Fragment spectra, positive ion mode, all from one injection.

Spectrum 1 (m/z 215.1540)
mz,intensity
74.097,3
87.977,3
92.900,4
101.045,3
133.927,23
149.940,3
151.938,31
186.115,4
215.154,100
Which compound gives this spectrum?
Likely inorganic or metal-containing ion. A better scan would help confirm this. Retention 7.0 min.

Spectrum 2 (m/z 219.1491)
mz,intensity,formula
74.890,4,
87.109,4,
148.112,18,C10H14N+ (loss of C3H5NO)
154.974,7,
160.112,6,C11H14N+ (loss of C2H5NO)
162.128,8,C11H16N+ (loss of C2H3NO)
174.127,9,C12H16N+ (loss of CH3NO)
176.143,9,C12H18N+ (loss of HNCO)
219.149,100,precursor
Best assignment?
C13H19N2O+; most likely C13H18N2O as [M+H]+. No structure assigned. Retention 7.2 min.

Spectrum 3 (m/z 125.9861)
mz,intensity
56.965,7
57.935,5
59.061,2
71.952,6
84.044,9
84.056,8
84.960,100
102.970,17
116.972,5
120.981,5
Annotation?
Probably not a sample metabolite as such: calcium adduct ion, CaC3H4NO2+. Retention 7.1 min.

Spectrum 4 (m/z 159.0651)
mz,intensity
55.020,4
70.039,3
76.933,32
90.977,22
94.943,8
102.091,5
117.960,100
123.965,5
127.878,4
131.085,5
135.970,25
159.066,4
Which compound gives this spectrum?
Likely inorganic or metal-containing ion. Retention 7.1 min.

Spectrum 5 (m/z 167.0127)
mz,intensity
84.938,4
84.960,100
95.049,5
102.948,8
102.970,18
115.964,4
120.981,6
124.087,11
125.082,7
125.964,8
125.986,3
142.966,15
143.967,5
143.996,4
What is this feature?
Likely inorganic or metal-containing ion. Retention 7.1 min.

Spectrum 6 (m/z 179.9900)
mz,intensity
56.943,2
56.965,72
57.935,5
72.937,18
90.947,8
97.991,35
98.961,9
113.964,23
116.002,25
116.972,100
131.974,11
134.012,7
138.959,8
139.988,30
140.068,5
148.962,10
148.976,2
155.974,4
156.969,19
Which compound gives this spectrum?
Likely inorganic or metal-containing ion. Retention 7.0 min.

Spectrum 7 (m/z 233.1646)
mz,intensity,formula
56.993,3,
87.894,4,
133.101,4,C10H13+
148.112,15,C10H14N+ (loss of C4H7NO)
162.127,6,C11H16N+ (loss of C3H5NO)
165.048,4,
174.128,24,C12H16N+ (loss of C2H5NO)
176.143,5,C12H18N+ (loss of C2H3NO)
190.160,5,C13H20N+ (loss of HNCO)
192.042,5,
233.165,100,precursor
Best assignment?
C14H21N2O+; most likely C14H20N2O as [M+H]+. No structure assigned. Retention 7.1 min.

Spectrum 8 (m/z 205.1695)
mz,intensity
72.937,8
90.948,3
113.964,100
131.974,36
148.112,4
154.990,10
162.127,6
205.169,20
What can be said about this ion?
Ion formula probably C13H21N2+. The call may need more than this one scan. Some main peaks are unassigned, so the spectrum may be mixed. Retention 7.0 min.

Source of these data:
Organism or sample type: Rattus
Acquired on: Q Exactive
Preparation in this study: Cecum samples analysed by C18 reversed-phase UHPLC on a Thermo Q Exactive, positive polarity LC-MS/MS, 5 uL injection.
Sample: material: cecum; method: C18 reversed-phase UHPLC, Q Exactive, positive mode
Data set: SEED - Rat Cecum
